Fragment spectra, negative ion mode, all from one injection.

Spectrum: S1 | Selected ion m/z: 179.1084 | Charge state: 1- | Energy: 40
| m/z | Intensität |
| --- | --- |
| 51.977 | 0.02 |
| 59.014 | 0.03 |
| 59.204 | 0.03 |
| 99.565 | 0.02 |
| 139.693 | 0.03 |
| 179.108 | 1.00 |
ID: Best ion formula, uncertain: C11H15O2-. A better scan would help confirm this. RT = 13.0 min

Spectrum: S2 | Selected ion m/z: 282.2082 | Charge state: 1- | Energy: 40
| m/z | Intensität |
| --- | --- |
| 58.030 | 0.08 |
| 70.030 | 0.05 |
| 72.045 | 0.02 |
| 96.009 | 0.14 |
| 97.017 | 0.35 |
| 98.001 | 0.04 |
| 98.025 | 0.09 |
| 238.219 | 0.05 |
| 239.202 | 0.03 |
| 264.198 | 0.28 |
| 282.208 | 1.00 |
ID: Tentatively the lipid FA 16:2;O2 amide (C16H29NO3, [M-H]-). RT = 13.0 min.
Peak assignments: 58.030 C2H4NO- | 70.030 C3H4NO- | 72.045 C3H6NO- | 96.009 C4H2NO2- | 97.017 C4H3NO2-• | 98.001 C4H2O3-• | 98.025 C4H4NO2- | 238.219 C15H28NO- | 239.202 C15H27O2- | 264.198 C16H26NO2- | 282.208 C16H28NO3- precursor

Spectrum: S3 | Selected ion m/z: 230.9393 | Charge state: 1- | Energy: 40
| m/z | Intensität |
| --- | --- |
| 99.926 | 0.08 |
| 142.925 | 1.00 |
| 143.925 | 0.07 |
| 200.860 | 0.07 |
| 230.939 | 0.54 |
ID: Reads as inorganic or metal-containing ion. RT = 13.1 min

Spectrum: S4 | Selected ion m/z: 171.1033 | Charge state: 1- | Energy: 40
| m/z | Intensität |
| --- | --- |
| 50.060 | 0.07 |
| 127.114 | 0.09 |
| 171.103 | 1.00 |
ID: The ion is C9H15O3-. A better scan would help confirm this. The spectrum may be mixed. RT = 13.1 min.
Peak assignments: 127.114 C8H15O- | 171.103 C9H15O3- precursor

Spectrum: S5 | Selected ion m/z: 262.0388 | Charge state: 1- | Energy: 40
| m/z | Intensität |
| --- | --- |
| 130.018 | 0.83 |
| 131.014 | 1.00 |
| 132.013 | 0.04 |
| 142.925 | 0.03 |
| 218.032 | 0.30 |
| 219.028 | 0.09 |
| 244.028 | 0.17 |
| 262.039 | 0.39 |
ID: Reads as metal adduct ion. RT = 13.1 min

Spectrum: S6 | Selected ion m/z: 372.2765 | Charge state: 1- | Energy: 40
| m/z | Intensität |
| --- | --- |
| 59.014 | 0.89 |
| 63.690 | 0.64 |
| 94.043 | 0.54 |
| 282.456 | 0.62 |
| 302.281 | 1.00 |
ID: Best ion formula, uncertain: C20H38NO5-. A better scan would help confirm this. RT = 13.1 min

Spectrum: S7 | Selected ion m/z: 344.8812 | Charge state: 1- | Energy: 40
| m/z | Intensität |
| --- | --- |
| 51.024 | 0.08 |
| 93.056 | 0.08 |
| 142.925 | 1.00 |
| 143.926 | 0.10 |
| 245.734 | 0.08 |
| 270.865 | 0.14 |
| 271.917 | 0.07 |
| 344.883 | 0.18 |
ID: Reads as inorganic or metal-containing ion. A better scan would help confirm this. RT = 13.1 min

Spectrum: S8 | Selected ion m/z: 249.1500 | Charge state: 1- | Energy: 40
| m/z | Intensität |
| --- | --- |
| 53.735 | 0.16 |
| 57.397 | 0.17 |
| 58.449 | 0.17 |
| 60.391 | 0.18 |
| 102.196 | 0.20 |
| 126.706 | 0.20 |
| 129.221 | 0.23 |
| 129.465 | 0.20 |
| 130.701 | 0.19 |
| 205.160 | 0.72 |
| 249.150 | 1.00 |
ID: Best ion formula, uncertain: C15H21O3-. A better scan would help confirm this. RT = 13.1 min

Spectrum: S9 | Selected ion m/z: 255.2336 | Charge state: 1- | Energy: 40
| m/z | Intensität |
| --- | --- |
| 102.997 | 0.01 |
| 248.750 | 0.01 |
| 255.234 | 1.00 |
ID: Best ion formula, uncertain: C16H31O2-. A better scan would help confirm this. RT = 13.1 min

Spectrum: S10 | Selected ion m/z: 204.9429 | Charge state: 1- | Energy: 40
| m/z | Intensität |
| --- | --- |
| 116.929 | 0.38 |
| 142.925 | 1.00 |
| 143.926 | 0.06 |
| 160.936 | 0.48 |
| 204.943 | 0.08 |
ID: Reads as inorganic or metal-containing ion. RT = 13.1 min

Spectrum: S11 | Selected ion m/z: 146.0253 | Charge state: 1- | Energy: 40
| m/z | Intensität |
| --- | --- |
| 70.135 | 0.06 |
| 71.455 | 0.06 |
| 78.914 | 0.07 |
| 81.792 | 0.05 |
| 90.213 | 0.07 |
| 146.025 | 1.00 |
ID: Best ion formula, uncertain: C8H4NO2-. A better scan would help confirm this. RT = 13.1 min

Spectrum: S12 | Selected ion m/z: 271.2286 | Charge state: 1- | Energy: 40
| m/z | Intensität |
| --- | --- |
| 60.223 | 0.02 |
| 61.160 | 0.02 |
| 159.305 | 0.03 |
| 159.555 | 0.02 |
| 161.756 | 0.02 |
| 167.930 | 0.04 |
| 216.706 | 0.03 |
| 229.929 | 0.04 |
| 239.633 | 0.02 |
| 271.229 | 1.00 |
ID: The ion is C16H31O3-. A better scan would help confirm this. RT = 13.1 min

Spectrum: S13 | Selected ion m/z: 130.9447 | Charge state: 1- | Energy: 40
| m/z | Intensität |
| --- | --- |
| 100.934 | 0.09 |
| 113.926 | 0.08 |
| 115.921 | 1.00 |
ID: Reads as inorganic or metal-containing ion. RT = 13.2 min

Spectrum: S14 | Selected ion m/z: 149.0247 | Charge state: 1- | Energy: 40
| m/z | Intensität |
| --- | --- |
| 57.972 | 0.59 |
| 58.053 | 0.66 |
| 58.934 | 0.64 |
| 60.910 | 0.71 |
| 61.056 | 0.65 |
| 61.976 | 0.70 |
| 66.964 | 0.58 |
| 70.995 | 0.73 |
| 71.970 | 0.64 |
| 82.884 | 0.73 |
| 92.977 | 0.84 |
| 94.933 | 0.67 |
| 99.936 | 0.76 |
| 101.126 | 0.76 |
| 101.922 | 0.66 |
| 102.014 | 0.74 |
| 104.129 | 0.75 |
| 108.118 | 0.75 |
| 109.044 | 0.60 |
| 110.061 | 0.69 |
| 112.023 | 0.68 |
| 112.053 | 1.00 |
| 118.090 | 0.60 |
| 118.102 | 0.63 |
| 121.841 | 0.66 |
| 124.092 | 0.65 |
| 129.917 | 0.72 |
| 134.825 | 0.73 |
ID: Best ion formula, uncertain: C8H5O3-. Some main peaks are unassigned, so the spectrum may be mixed. RT = 13.2 min

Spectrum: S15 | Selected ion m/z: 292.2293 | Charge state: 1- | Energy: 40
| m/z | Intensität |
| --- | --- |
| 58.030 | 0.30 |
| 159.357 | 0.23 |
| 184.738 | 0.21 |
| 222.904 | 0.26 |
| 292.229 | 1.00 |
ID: Best ion formula, uncertain: C18H30NO2-. A better scan would help confirm this. RT = 13.2 min

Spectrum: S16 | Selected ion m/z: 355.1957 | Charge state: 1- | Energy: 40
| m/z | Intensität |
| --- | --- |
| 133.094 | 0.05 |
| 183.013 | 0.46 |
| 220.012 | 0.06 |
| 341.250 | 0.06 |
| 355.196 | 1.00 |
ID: Best ion formula, uncertain: C19H31O4S-. RT = 13.2 min.
Peak assignments: 183.013 C8H7O3S- | 355.196 C19H31O4S- precursor

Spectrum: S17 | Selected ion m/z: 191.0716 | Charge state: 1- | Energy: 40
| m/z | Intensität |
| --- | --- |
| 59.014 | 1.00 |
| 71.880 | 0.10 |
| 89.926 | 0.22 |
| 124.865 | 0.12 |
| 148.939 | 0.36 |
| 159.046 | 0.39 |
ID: Neutral losses: CH4O to 159.046. RT = 13.2 min

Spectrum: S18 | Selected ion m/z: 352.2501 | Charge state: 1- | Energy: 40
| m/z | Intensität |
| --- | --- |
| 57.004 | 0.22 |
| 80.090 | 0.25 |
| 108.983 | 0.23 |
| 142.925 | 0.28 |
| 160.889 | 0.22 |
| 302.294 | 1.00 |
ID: Best ion formula, uncertain: C20H34NO4-. Some main peaks are unassigned, so the spectrum may be mixed. RT = 13.2 min

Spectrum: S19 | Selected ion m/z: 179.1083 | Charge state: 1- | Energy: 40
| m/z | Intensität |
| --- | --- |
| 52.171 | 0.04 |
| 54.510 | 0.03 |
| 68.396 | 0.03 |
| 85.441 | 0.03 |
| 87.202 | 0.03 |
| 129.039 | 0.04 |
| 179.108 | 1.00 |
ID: Best ion formula, uncertain: C11H15O2-. A better scan would help confirm this. RT = 13.2 min

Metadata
Species: Mus musculus
Instrument: Thermo Q Exactive HF hybrid Orbitrap
Study design: Metabolomics of the anterior cingulate cortex of two autism mouse models (Shank3b knockout and FMR1 knockout) compared with their wild-type controls. The design has four mice per genotype plus pooled QC runs.
Sample metadata: material: anterior cingulate cortex; genotype: FMR1 knockout; treatment: KO; chromatography: Reversed phase; Thermo Hypersil GOLD aQ (100 x 2.1mm,1.9um); sample source: Anterior Cingulate Cortex
Data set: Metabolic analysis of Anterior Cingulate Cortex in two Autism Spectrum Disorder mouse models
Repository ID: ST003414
